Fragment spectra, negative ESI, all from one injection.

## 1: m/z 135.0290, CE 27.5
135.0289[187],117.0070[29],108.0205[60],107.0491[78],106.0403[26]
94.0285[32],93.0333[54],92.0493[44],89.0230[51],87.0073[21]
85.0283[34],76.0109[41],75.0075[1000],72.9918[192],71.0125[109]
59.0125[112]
The ion is C4H7O5-.

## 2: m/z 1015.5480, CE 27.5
1015.5525[151] "C51H83O20- precursor",997.5381[173] "C51H81O19- (H2O lost)",707.3495[100] "C33H55O16-",705.3342[207] "C33H53O16-",689.3396[59] "C33H53O15-"
687.3250[72] "C33H51O15-",415.1452[200] "C15H27O13-",397.1350[358] "C15H25O12-",327.2178[173] "C18H31O5-",325.2020[539] "C18H29O5-"
310.2107[80],309.2070[1000] "C18H29O4-",307.1914[576] "C18H27O4-",291.1966[304] "C18H27O3-",289.1811[150] "C18H25O3-"
211.1332[105],209.1177[411] "C12H17O3-",197.1178[204] "C11H17O3-",179.0554[83],171.1018[224]
165.1277[58],153.0912[111],125.0233[63],113.0232[109],101.0232[180]
89.0231[208],85.0282[82],71.0125[257]
Tentative composition C51H83O20-.

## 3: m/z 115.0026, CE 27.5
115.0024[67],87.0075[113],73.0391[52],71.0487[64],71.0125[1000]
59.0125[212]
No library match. Formula: undetermined. Precursor loses CO to 87.0075, CO2 to 71.0125.

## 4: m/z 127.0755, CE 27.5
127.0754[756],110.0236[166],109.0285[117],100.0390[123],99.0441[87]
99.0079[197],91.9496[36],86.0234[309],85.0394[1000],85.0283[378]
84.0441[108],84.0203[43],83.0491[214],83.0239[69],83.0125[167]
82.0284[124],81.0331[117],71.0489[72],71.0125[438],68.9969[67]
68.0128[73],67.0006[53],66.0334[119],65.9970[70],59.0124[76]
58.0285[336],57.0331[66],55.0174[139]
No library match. Formula: undetermined. Precursor loses C3H6 to 85.0283, C2H6O to 81.0331, C4H8 to 71.0125.

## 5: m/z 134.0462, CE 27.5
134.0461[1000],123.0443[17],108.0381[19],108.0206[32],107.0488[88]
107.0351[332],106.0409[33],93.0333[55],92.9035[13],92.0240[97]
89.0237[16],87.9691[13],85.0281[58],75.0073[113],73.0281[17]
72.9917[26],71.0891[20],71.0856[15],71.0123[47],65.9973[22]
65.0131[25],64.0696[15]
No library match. Formula: undetermined. Precursor loses HCN to 107.0351. Fragments with one fitting formula: 107.0351 C3H7O4-, 106.0409 C5H4N3-.

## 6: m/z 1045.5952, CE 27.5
725.3579[103],707.3489[153] "C33H55O16-",675.3628[57] "C33H55O14-",587.4343[59] "C36H59O6-",415.1456[202] "C15H27O13-"
397.1350[304] "C15H25O12-",328.2208[99],327.2176[1000] "C18H31O5-",311.2229[195] "C18H31O4-",309.2061[251]
309.1749[46],295.2280[68] "C18H31O3-",293.2120[235] "C18H29O3-",291.1962[103] "C18H27O3-",277.2175[222] "C18H29O2-"
235.0816[58],229.1449[63] "C12H21O4-",211.1328[183],207.0498[148],171.1018[396]
137.0963[46],125.0235[56],121.0285[71],113.0232[68],101.0231[109]
97.0282[59],89.0232[141],85.0282[171]
Tentative composition C53H89O20-.

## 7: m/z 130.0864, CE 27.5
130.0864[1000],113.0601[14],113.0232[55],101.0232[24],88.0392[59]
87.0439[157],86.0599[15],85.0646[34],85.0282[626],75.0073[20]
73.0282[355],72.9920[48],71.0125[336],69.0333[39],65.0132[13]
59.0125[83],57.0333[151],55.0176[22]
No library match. Formula: undetermined. Precursor loses C2H7N to 85.0282, C3H9N to 71.0125.

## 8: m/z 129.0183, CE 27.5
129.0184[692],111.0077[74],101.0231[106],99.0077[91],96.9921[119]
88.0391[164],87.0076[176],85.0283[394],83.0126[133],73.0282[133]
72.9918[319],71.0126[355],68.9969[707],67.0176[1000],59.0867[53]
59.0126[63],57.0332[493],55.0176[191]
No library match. Formula: undetermined. Precursor loses C2H2O to 87.0076, CO2 to 85.0283, C2H4O2 to 68.9969, C2H2O3 to 55.0176.

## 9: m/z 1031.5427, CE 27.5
1031.5437[119] "C51H83O21- precursor",1014.5410[68],1013.5323[240] "C51H81O20- (H2O lost)",995.5230[166] "C51H79O19- (2 H2O lost)",859.4312[87]
723.3442[95] "C33H55O17-",705.3328[310] "C33H53O16-",687.3229[87] "C33H51O15-",415.1451[133] "C15H27O13-",397.1345[308] "C15H25O12-"
327.2176[109] "C18H31O5-",325.2018[684] "C18H29O5-",308.1941[94],307.1913[1000] "C18H27O4-",289.1812[206] "C18H25O3-"
209.1176[754] "C12H17O3-",197.1177[134] "C11H17O3-",185.1174[83],171.1017[372],153.0912[184]
125.0962[72],119.0338[61],113.0233[82],101.0232[170],96.9588[109]
89.0231[182],85.0282[69],83.0489[65]
Tentative composition C51H83O21-.

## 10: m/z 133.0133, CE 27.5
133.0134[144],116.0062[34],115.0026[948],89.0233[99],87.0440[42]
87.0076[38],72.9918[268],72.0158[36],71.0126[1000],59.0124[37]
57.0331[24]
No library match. Formula: undetermined. Precursor loses H2O to 115.0026, C2H4O2 to 72.9918.

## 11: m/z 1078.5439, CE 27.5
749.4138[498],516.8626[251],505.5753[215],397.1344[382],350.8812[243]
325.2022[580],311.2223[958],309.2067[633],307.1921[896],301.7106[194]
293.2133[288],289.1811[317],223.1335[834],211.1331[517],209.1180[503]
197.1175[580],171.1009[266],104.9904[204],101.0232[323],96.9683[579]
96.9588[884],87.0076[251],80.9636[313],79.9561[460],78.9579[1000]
Tentative composition C51H84NO23-.

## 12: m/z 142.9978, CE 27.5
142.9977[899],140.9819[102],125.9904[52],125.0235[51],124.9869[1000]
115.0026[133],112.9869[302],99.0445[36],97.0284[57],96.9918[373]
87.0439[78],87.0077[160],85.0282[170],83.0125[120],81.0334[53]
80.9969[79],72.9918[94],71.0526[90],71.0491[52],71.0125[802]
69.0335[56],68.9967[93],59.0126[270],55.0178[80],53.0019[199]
Tentative composition C5H3O5-. This spectrum alone may not be enough to confirm it.

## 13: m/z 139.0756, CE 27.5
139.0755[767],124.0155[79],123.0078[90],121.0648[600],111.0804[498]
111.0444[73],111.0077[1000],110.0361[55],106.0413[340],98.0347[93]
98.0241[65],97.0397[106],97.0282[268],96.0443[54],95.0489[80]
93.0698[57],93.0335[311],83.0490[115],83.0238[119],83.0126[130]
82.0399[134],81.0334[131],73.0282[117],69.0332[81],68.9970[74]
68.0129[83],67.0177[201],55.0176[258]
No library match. Formula: undetermined. Precursor loses H2O to 121.0648, CO to 111.0804, C3H6 to 97.0282, C2H6O to 93.0335. Fragments with one fitting formula: 110.0361 C4H4N3O-.

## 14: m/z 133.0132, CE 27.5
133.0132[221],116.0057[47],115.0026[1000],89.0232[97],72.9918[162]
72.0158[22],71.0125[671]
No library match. Formula: undetermined. Precursor loses H2O to 115.0026, C2H4O2 to 72.9918.

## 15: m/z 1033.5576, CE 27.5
1033.5603[86] "C51H85O21- precursor",1015.5490[147] "C51H83O20- (H2O lost)",725.3597[63] "C33H57O17-",723.3427[49],707.3503[59] "C33H55O16-"
705.3347[112] "C33H53O16-",415.1455[182] "C15H27O13-",397.1350[249] "C15H25O12-",341.2335[55] "C19H33O5-",328.2213[74]
327.2176[1000] "C18H31O5-",325.2021[287] "C18H29O5-",309.2072[72] "C18H29O4-",307.1914[290] "C18H27O4-",293.2129[54] "C18H29O3-"
289.1812[69] "C18H25O3-",229.1443[68] "C12H21O4-",211.1333[141] "C12H19O3-",209.1178[241] "C12H17O3-",197.1174[59]
179.0556[49] "C6H11O6-",171.1019[373],153.0911[57],113.0234[62],101.0233[96]
96.9589[52],89.0232[112],85.0282[104]
Tentative composition C51H85O21-.

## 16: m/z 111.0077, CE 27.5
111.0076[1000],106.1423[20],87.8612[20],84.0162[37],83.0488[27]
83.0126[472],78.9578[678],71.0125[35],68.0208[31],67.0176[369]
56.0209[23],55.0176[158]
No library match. Formula: undetermined. Precursor loses CO to 83.0126, CO2 to 67.0176.

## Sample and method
Species named by the depositors: Bombax ceiba
Instrument: Q Exactive
Title: Reference metabolome of Bombax ceiba, several tissues, redundant spectra removed
